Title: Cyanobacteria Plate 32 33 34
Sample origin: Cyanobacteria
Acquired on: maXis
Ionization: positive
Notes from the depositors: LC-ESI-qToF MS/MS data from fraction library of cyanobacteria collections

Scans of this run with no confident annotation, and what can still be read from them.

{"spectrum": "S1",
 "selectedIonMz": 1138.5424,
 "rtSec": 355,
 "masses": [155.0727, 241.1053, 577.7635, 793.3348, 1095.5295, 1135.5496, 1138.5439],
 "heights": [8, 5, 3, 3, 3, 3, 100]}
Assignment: [M+Na]+ of C57H81N9O10S2; a weak lead is Grassypeptolide E, CCC1N=C(O)C2(C)CSC(=N2)C(Cc2ccccc2)N(C)C(=O)C2CCCN2C(=O)C(C(C)C)N(C)C(=O)C(Cc2ccccc2)OC(=O)C(C)C(C)N=C(O)C(C(C)O)N=C(O)C(CC(C)C)N(C)C(=O)C2CSC1=N2 or something close to it. This ion alone may not settle the call. Estimated probability 0.51.

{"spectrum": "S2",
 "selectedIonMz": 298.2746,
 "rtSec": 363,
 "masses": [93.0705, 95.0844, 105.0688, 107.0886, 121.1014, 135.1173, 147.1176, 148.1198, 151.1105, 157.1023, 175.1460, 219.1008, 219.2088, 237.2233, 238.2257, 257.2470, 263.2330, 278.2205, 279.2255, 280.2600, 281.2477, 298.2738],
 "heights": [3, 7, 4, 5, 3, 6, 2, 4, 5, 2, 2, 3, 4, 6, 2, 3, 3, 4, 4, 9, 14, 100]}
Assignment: Ion formula C18H36NO2+; adduct and structure open.

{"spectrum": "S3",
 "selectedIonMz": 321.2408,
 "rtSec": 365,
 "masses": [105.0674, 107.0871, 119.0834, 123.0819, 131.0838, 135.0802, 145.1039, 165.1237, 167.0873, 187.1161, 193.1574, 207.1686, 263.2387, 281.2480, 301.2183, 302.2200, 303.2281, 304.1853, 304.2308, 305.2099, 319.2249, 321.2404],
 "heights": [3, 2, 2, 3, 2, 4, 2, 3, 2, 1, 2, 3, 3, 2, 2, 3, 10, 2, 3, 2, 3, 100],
 "assignment": ["", "", "", "", "", "C9H11O+", "", "C9H18NaO+", "", "", "", "", "", "C18H33O2+", "", "", "C18H32NaO2+", "", "", "C17H30NaO3+", "", "C18H34NaO3+ (precursor)"]}
Assignment: Ion formula probably C18H34NaO3+. Estimated probability 0.55.

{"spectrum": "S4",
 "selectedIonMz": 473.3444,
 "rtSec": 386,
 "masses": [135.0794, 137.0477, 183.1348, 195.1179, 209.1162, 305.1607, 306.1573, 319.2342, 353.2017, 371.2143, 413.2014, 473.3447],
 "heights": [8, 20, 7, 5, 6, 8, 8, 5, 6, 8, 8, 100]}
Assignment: Ion formula C24H50NaO7+; adduct and structure open. This ion alone may not settle the call.

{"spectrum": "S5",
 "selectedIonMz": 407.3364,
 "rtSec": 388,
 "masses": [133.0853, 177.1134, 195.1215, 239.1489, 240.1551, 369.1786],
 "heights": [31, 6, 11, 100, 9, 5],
 "assignment": ["", "", "C8H19O5+", "C10H23O6+", "", ""]}
Assignment: [M+H]+ of C22H46O6; a weak lead is Laureth-5, CCCCCCCCCCCCOCCOCCOCCOCCOCCO or something close to it. Class: Organooxygen compounds. Estimated probability 0.57.
Candidates for C22H46O6 [M+H]+, with the chance of each: 23% Laureth-5, CCCCCCCCCCCCOCCOCCOCCOCCOCCO | 22% CCCCCCCCCCC(C)OCCOCCOCCOCCOCCO | 55% none of these

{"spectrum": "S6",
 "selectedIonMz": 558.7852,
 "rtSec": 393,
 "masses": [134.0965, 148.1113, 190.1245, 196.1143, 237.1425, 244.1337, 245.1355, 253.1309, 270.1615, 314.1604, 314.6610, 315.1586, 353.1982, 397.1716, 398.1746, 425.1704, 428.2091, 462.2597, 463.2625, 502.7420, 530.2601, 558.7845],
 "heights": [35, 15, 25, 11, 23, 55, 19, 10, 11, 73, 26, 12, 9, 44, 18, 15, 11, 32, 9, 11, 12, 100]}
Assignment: Small ions: 148.1113 C10H14N+, 134.0965 C9H12N+.

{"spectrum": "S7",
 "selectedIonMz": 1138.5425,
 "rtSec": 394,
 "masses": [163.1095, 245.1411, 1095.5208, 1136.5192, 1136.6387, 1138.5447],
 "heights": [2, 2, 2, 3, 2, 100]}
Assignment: Ion formula probably C57H81N9NaO10S2+. This ion alone may not settle the call.

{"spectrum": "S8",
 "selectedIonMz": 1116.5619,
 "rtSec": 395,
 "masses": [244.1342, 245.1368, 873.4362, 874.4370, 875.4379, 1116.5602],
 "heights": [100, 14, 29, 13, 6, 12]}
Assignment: [M+H]+ of C57H81N9O10S2; a weak lead is Grassypeptolide E, CCC1N=C(O)C2(C)CSC(=N2)C(Cc2ccccc2)N(C)C(=O)C2CCCN2C(=O)C(C(C)C)N(C)C(=O)C(Cc2ccccc2)OC(=O)C(C)C(C)N=C(O)C(C(C)O)N=C(O)C(CC(C)C)N(C)C(=O)C2CSC1=N2 or something close to it. Estimated probability 0.57.
Candidates for C57H81N9O10S2 [M+H]+, with the chance of each: 57% Grassypeptolide E, CCC1N=C(O)C2(C)CSC(=N2)C(Cc2ccccc2)N(C)C(=O)C2CCCN2C(=O)C(C(C)C)N(C)C(=O)C(Cc2ccccc2)OC(=O)C(C)C(C)N=C(O)C(C(C)O)N=C(O)C(CC(C)C)N(C)C(=O)C2CSC1=N2 | 43% none of these

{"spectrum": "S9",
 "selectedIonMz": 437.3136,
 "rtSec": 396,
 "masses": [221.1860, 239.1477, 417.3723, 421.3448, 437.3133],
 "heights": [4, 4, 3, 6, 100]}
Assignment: Ion formula probably C26H42N2NaO2+. This ion alone may not settle the call.

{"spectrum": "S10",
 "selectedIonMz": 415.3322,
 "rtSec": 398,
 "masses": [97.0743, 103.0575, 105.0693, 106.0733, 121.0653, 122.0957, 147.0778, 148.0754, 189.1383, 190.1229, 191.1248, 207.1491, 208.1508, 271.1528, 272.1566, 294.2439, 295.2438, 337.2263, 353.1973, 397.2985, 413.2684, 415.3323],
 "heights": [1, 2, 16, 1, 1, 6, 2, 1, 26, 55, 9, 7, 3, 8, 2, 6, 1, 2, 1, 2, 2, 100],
 "assignment": ["", "", "C8H9+", "", "", "C8H12N+", "", "", "C12H17N2+", "C12H16NO+", "", "C12H19N2O+", "", "", "", "C18H32NO2+", "", "", "", "", "", "C26H43N2O2+ (precursor)"]}
Assignment: Ion C26H43N2O2+, likely [M+H]+ of C26H42N2O2; structure open. Estimated probability 0.83.
Candidates for C26H42N2O2 [M+H]+, with the chance of each: 18% CCCCC=CCCCCCCCC(=O)NCCCC(=O)NCCc1ccccc1 (in silico) | 82% none of these

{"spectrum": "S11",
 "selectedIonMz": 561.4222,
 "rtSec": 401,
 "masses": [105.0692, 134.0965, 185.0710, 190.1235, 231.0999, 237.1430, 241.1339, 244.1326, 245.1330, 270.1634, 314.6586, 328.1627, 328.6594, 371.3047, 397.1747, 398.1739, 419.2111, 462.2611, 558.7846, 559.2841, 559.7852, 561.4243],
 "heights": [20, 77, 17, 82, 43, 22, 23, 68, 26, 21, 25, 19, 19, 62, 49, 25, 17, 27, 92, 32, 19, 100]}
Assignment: Small ions: 134.0965 C9H12N+, 105.0692 C8H9+.

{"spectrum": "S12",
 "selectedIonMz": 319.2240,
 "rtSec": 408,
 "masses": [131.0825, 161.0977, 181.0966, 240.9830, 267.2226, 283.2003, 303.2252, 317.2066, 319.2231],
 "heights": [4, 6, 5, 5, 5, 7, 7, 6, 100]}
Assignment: Ion formula probably C18H32NaO3+. This scan alone may not settle the call.

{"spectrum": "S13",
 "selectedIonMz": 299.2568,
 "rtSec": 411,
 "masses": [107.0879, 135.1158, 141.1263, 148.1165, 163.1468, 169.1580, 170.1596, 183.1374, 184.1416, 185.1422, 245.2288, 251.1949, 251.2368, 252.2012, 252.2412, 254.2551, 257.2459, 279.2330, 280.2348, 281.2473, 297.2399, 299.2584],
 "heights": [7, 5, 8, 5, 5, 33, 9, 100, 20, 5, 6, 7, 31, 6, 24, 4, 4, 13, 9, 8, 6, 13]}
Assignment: Formula candidates: C18H35O3+, score 0.88. If C18H35O3+: fragments: 281.2473 C18H33O2+, 257.2459 C16H33O2+, 251.2368 C17H31O+, 183.1374 C11H19O2+, 169.1580 C11H21O+, 141.1263 C9H17O+, 135.1158 C10H15+.

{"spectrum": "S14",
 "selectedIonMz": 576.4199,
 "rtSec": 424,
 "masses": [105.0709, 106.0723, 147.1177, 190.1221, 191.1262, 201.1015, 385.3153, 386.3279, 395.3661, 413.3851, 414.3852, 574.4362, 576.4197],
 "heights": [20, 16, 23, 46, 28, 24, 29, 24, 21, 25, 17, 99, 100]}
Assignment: Small ions: 147.1177 C11H15+, 105.0709 C8H9+.

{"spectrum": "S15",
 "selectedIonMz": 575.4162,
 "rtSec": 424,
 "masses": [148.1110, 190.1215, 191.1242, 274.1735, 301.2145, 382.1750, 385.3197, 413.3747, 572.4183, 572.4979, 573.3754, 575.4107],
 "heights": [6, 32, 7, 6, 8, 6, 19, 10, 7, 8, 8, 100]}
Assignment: Ion formula probably C29H60NaO9+. This ion alone may not settle the call.

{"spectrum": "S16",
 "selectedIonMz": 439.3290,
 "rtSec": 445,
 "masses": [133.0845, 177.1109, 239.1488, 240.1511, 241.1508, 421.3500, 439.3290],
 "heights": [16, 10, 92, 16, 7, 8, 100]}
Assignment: Ion formula C26H44N2NaO2+; adduct and structure open. This ion alone may not settle the call.

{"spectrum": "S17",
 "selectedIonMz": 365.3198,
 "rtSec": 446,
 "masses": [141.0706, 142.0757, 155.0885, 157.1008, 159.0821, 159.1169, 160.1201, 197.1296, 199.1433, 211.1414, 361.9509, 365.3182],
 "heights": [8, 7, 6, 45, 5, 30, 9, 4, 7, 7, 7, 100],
 "assignment": ["C11H9+", "", "", "C12H13+", "", "C12H15+", "", "", "", "", "", "C27H41+ (precursor)"]}
Assignment: Ion formula probably C27H41+. This ion alone may not settle the call. Estimated probability 0.78.

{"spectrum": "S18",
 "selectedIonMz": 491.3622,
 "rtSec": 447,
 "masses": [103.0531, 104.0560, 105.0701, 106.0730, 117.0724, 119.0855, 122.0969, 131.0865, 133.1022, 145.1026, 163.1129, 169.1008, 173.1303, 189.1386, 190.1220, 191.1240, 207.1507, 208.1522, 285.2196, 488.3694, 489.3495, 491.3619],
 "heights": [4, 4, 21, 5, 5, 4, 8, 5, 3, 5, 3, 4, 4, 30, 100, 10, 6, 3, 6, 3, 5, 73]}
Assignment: Small ions: 131.0865 C10H11+, 122.0969 C8H12N+, 105.0701 C8H9+.

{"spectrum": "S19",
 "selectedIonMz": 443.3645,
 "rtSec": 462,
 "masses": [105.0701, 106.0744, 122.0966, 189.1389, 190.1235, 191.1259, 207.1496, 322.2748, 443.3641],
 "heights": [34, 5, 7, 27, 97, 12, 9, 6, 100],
 "assignment": ["C8H9+", "", "C8H12N+", "C12H17N2+", "C12H16NO+", "", "C12H19N2O+", "C20H36NO2+", "C28H47N2O2+ (precursor)"]}
Assignment: Ion C28H47N2O2+, likely [M+H]+ of C28H46N2O2; structure open. Estimated probability 0.88.
Candidates for C28H46N2O2 [M+H]+, with the chance of each: 23% CCCCCCC=CCCCCCCCC(=O)NCCCC(=O)NCCc1ccccc1 (in silico) | 77% none of these

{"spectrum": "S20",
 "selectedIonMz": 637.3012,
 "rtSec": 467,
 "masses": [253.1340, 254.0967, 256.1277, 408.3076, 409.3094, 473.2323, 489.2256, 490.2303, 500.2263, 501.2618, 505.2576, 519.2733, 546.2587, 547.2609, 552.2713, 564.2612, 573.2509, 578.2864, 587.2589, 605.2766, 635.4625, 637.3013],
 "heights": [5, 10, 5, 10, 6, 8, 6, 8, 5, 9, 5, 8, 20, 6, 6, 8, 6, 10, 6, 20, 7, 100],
 "assignment": ["C16H17N2O+", "C19H12N+", "C11H18N3O4+", "", "", "", "", "", "", "", "", "", "C31H36N3O6+", "", "C35H38NO5+", "C35H36N2O5+•", "C35H33N4O4+", "", "", "C36H37N4O5+", "", "C37H41N4O6+ (precursor)"]}
Assignment: Ion C37H41N4O6+, likely [M+H]+ of C37H40N4O6; structure open. Class: Tetrapyrroles and derivatives. This scan alone may not settle the call. Estimated probability 0.90.
Candidates for C37H40N4O6 [M+H]+, with the chance of each: 14% C=Cc1c(C)c2cc3nc(c(CC(=O)OC)c4nc(cc5[nH]c(cc1[nH]2)c(C)c5CC)C(C)=C4C(=O)OC)C(=CCC(=O)OC)C3C | 4% C=Cc1c2[nH]c(c1C)C=C1NC(=C3c4[nH]c(c(C)c4C(=O)C3C(=O)OC)C=c3[nH]c(c(C=O)c3CC)=C2)C(CCC(=O)OCC)C1C | 82% none of these

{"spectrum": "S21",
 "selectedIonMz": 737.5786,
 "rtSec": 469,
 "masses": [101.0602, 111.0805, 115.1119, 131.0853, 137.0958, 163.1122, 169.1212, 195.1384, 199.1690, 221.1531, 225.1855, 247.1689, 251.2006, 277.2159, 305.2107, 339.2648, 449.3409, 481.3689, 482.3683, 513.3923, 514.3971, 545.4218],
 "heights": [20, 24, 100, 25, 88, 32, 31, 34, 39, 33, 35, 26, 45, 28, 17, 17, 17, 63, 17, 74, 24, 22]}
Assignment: Small ions: 163.1122 C11H15O+, 131.0853 C10H11+, 101.0602 C5H9O2+.

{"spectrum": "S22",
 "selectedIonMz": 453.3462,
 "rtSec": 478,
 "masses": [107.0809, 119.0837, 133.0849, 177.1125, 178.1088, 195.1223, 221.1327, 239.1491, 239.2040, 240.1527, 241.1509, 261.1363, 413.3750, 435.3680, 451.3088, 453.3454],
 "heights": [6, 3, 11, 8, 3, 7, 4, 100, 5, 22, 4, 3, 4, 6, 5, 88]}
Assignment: Ion formula C27H46N2NaO2+; adduct and structure open. This ion alone may not settle the call.
